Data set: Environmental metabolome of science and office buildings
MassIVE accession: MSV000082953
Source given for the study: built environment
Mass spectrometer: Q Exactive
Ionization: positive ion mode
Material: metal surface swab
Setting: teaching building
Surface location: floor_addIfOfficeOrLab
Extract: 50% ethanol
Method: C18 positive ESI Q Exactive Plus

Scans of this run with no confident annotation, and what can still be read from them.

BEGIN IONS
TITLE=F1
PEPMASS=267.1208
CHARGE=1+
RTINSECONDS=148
267.1203 100 precursor
249.1485 12
249.1116 8
231.1378 5
209.1171 16 C12H17O3+ (H3NaO2 lost)
207.1375 5
191.1066 6 C12H15O2+ (H5NaO3 lost)
167.1066 6 C10H15O2+ (C2H5NaO3 lost)
149.0959 4 C10H13O+ (C2H7NaO4 lost)
133.0857 5 C6H13O3+ (C6H7NaO2 lost)
123.0803 5 C8H11O+ (C4H9NaO4 lost)
99.0440 9 C5H7O2+ (C7H13NaO3 lost)
89.0596 7 C4H9O2+ (C8H11NaO3 lost)
59.0494 5 C3H7O+
END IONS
Likely formula C12H20O5 ([M+Na]+, ion C12H20NaO5+). Confidence 0.84.

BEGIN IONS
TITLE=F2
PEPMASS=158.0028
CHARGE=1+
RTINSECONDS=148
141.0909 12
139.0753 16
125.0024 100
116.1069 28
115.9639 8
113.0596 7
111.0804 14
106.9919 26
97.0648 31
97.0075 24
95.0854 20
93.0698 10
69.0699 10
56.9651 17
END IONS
Not annotated.

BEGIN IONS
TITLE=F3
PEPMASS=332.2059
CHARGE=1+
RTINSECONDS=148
315.0870 5
287.0811 8
228.1591 10 C12H22NO3+ (C4H8O3 lost)
181.0493 14 C9H9O4+ (C7H21NO2 lost)
177.0671 7
167.0703 4
165.0545 8 C9H9O3+ (C7H21NO3 lost)
163.0387 16 C9H7O3+ (C7H23NO3 lost)
150.0632 5
149.0596 100 C9H9O2+ (C7H21NO4 lost)
147.0437 4 C9H7O2+ (C7H23NO4 lost)
123.0440 19 C7H7O2+
116.1070 5
105.0334 8 C7H5O+
END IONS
Tentative composition C16H30NO6+. This scan alone may not settle the call. Confidence 0.67.

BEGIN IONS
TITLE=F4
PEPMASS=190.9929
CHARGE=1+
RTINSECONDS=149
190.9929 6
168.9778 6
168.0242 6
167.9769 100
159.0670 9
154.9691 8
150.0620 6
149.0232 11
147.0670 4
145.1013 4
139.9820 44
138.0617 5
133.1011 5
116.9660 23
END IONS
Likely inorganic or metal-containing ion. Confidence 0.80.

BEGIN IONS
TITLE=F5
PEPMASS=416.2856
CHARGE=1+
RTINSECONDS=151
416.2843 16 precursor
372.2299 6
371.2270 57 C16H35O9+ (C2H7N lost)
327.2009 5 C14H31O8+ (C4H11NO lost)
283.1750 5 C12H27O7+ (C6H15NO2 lost)
221.1385 4
177.1120 29 C8H17O4+
134.0889 3
133.0858 76 C6H13O3+
131.0702 3
107.0698 4
103.0389 17 C4H7O3+
89.0596 100 C4H9O2+
87.0439 10 C4H7O2+
END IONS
Likely formula C18H38O9 ([M+NH4]+, ion C18H42NO9+). Likely class: Organooxygen compounds. Confidence 0.84.
Ranked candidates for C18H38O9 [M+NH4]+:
- 3,6,9,12,15,18,21,24-octaoxahexacosan-1-ol, CCOCCOCCOCCOCCOCCOCCOCCOCCO 41%
- not listed 59%

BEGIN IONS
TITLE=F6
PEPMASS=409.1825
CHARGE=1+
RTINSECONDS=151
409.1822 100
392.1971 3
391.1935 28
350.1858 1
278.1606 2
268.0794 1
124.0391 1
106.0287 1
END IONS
Tentative composition C16H34KO9+. Another ion of the same compound would help confirm this.

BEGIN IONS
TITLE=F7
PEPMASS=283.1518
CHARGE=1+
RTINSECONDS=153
283.1508 100 precursor
266.1443 2
265.1410 19 C13H22NaO4+ (H2O lost)
247.1320 2
225.1092 1 C10H18NaO4+ (C3H6O lost)
205.1222 1 C13H17O2+ (H7NaO3 lost)
177.1129 1 C8H17O4+ (C5H7NaO lost)
165.0896 1
133.0858 4 C6H13O3+ (C7H11NaO2 lost)
123.0803 1 C8H11O+ (C5H13NaO4 lost)
109.0659 1
99.0451 2
95.0502 1
89.0608 8
END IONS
Likely formula C13H24O5 ([M+Na]+, ion C13H24NaO5+). Confidence 0.76.

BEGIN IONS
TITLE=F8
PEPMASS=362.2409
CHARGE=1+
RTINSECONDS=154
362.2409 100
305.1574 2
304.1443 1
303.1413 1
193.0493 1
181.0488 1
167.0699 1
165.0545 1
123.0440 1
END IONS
The ion is C18H33N3NaO3+. Another ion of the same compound would help confirm this.
